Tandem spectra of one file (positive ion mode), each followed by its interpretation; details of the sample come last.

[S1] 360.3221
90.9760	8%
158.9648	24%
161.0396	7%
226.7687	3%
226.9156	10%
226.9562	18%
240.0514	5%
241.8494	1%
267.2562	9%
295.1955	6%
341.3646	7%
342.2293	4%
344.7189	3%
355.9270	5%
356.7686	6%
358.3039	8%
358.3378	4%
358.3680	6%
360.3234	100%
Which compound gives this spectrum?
Composition C22H43NNaO+; not identified further. This ion alone may not settle the call. Retention time: 8.8 min.

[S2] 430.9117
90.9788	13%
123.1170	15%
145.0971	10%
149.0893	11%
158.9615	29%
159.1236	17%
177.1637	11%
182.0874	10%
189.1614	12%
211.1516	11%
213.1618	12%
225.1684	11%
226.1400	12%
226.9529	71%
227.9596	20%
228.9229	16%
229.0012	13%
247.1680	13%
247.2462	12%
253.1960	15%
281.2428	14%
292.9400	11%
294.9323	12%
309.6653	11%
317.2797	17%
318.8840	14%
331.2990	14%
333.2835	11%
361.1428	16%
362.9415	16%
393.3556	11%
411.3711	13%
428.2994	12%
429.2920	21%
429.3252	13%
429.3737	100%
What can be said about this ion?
Reads as inorganic or metal-containing ion. This scan alone may not settle the call. (p = 0.78). Retention time: 9.0 min.

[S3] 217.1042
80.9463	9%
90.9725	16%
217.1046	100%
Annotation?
Reads as inorganic or metal-containing ion. This scan alone may not settle the call. (p = 0.75). Retention time: 9.0 min.

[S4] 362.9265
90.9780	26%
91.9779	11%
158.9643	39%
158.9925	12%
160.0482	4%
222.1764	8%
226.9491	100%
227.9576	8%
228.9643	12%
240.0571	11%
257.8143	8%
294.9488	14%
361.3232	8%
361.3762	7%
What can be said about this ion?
Reads as inorganic or metal-containing ion. (p = 0.80). Retention time: 9.1 min.

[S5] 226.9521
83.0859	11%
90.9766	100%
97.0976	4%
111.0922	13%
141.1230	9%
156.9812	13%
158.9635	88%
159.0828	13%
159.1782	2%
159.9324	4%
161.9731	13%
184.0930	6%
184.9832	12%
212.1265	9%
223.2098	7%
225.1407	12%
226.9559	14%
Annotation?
Reads as inorganic or metal-containing ion. (p = 0.80). Retention time: 9.1 min.

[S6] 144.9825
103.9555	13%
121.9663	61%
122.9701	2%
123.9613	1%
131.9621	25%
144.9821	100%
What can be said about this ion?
Best ion formula, uncertain: C5H2N2NaS+. This scan alone may not settle the call. Retention time: 9.1 min.

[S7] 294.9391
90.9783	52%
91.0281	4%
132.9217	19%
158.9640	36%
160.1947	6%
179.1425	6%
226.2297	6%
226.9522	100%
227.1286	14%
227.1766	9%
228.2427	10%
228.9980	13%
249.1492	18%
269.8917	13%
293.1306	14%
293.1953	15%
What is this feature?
Reads as inorganic or metal-containing ion. (p = 0.80). Retention time: 9.2 min.

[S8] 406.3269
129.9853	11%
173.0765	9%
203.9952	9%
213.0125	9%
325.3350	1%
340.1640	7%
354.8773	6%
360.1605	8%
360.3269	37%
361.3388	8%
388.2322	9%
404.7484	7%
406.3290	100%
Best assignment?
Best ion formula, uncertain: C23H45NNaO3+. This ion alone may not settle the call. Retention time: 9.2 min.

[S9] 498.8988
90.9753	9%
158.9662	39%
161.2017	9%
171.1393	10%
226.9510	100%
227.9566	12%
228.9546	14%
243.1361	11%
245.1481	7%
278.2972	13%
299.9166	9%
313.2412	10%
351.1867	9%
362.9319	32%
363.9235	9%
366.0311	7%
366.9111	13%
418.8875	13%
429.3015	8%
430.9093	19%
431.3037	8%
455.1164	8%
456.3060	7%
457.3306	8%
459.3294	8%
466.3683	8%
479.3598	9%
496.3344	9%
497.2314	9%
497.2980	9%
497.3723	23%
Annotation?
Reads as inorganic or metal-containing ion. This scan alone may not settle the call. (p = 0.77). Retention time: 9.3 min.

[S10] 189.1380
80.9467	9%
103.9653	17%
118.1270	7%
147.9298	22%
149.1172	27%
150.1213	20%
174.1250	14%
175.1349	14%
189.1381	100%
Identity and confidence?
Best ion formula, uncertain: C12H17N2+. This scan alone may not settle the call. Retention time: 9.4 min.

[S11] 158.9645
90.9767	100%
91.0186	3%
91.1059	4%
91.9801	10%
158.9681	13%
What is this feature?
Reads as salt cluster ion (C2H2O4Na3+). This scan alone may not settle the call. (p = 0.85). Retention time: 9.6 min.

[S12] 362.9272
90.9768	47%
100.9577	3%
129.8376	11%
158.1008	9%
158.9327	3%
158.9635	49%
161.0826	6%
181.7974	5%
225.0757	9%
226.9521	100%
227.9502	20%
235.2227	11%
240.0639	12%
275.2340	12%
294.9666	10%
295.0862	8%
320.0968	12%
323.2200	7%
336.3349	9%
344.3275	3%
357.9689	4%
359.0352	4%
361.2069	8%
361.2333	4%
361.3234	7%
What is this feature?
Reads as inorganic or metal-containing ion. (p = 0.80). Retention time: 9.6 min.

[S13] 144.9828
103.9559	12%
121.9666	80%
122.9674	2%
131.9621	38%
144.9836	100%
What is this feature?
Reads as chromium adduct ion (CrC2H7NO3+). (p = 0.86). Retention time: 9.7 min.

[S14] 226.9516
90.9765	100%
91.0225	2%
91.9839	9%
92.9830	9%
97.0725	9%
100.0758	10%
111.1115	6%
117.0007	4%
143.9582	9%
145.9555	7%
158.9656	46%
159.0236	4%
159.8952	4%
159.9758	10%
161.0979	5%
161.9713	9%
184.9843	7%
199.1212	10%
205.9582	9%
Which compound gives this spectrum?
Reads as inorganic or metal-containing ion. (p = 0.80). Retention time: 9.7 min.

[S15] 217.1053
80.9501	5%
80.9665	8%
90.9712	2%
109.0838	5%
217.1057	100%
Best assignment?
Reads as inorganic or metal-containing ion. This scan alone may not settle the call. (p = 0.76). Retention time: 9.7 min.

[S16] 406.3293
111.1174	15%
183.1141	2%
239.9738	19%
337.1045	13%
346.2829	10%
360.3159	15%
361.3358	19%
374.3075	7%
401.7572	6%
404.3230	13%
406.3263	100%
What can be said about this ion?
Best ion formula, uncertain: C25H44NO3+. This scan alone may not settle the call. Retention time: 9.9 min.

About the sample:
Organism or sample type: Homo sapiens
Acquired on: maXis
Method: maXis Impact, ESI positive
Extract: ethanol-water (1:1)
Material: phone surface swab
Time: 4 months after first collection (Time2)
Project: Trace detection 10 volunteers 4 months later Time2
